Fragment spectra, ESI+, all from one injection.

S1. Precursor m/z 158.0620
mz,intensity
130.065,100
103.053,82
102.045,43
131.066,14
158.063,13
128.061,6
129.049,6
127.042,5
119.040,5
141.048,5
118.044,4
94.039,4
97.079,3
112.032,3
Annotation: Candidate ion formulas, none certain: C10H8NO+ (score 0.58, explains 59%). Under C10H8NO+: assigned ions: 130.065 C9H8N+, 103.053 C8H7+. Mass differences fit CO to 130.065. It comes off at 300 s.

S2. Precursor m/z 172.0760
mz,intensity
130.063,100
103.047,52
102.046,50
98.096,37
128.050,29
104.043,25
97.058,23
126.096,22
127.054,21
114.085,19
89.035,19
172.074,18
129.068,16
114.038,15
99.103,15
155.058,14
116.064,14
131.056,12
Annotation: Mass differences fit CH3NO to 127.054. Fragments with one fitting formula: 127.054 C10H7+, 98.096 C6H12N+. It comes off at 302 s.

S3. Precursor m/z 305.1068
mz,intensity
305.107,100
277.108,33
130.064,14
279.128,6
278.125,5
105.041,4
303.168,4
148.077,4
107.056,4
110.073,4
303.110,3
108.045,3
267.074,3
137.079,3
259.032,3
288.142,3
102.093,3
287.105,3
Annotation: Candidate ion formulas, none certain: C14H17N4O2S+ (score 0.12, explains 49%). Mass differences fit CO to 277.108. It comes off at 309 s.

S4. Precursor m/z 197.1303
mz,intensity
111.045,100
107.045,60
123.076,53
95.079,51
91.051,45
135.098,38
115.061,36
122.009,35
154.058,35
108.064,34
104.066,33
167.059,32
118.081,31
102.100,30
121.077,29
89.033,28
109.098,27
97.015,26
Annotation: Unassigned. It comes off at 324 s.

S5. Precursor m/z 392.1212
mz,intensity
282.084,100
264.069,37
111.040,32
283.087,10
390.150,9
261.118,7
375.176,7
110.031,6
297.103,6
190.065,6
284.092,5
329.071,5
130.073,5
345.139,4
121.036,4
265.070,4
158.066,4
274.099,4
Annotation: Candidate ion formulas, none certain: C16H21F3N3O3S+ (score 0.21, explains 91%). It comes off at 325 s.

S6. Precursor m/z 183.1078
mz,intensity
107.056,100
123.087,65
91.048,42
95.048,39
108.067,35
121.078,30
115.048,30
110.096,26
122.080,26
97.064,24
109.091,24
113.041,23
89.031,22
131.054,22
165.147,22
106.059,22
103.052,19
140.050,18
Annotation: Mass differences fit C2H4O2 to 123.087. Fragments with one fitting formula: 122.080 C4H12NO3+. It comes off at 328 s.

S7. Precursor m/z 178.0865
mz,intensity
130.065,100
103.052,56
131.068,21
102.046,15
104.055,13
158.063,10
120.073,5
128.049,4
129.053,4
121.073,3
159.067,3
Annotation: Ion C10H12NO2+, likely [M+H]+ of C10H11NO2; structure open. (p = 0.71). It comes off at 329 s.
Peak assignments: 103.052 C8H7+; 128.049 C9H6N+; 130.065 C9H8N+

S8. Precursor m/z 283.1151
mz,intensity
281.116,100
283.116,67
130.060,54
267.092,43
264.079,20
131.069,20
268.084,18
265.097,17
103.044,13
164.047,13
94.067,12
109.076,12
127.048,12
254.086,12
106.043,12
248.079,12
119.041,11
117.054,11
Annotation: Mass differences fit H2O + NH3 to 248.079. Fragments with one fitting formula: 109.076 C6H9N2+. It comes off at 334 s.

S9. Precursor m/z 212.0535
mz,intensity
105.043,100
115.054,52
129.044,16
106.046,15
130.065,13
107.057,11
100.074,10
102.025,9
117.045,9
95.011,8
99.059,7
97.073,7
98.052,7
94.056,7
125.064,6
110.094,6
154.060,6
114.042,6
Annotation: Candidate ion formulas, none certain: C9H10NO5+ (score 0.29, explains 47%). It comes off at 337 s.

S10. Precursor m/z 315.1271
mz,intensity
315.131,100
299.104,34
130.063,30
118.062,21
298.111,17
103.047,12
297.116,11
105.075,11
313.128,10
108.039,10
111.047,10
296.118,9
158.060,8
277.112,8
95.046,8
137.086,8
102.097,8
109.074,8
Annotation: Mass differences fit H2O to 297.116. It comes off at 339 s.

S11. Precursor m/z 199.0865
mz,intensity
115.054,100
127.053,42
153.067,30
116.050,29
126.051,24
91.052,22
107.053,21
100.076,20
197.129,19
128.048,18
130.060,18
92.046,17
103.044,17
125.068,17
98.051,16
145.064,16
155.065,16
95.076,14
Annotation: Ion formula probably C12H11N2O+. The call may need more than this one scan. It comes off at 340 s.

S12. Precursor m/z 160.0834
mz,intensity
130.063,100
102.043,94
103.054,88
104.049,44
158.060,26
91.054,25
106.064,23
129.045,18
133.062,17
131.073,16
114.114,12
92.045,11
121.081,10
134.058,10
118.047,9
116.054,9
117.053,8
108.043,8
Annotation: Fragments with one fitting formula: 118.047 C4H8NO3+, 117.053 C5H9O3+. It comes off at 344 s.

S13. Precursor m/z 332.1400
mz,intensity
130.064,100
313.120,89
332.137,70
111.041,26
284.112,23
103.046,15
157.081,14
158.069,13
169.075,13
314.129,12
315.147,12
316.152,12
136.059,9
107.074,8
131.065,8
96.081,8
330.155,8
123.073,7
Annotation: Mass differences fit H2O to 314.129. Fragments with one fitting formula: 96.081 C6H10N+. It comes off at 350 s.

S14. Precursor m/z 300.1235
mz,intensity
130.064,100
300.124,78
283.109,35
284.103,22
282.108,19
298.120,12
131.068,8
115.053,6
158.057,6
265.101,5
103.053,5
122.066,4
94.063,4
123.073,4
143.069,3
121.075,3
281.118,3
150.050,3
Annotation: Ion C17H18NO4+, likely [M+H]+ of C17H17NO4; structure open. (p = 0.77). It comes off at 361 s.
Peak assignments: 103.053 C8H7+; 115.053 C9H7+; 130.064 C9H8N+; 282.108 C17H16NO3+

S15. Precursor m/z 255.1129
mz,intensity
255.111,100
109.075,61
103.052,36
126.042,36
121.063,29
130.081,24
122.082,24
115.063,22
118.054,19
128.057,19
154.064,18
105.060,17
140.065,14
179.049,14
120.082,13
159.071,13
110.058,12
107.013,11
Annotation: Candidate ion formulas, none certain: C15H15N2O2+ (score 0.77, explains 62%). The first would be C15H14N2O2 as [M+H]+. Under C15H15N2O2+: fragments: 179.049 C13H7O+, 154.064 C11H8N+, 121.063 C8H9O+, 120.082 C8H10N+, 109.075 C6H9N2+, 103.052 C3H7N2O2+. It comes off at 376 s.

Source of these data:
Species: Bacteria (unidentified marine isolate)
Mass spectrometer: micrOTOF-Q II
Preparation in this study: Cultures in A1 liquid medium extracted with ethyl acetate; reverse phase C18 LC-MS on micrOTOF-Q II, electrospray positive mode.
Sample metadata: extract: ethyl acetate; method: C18 reverse phase, ESI positive, micrOTOF-Q II; material: bacterial culture extract; medium: A1 liquid medium; insecticidal activity class: C
Dataset: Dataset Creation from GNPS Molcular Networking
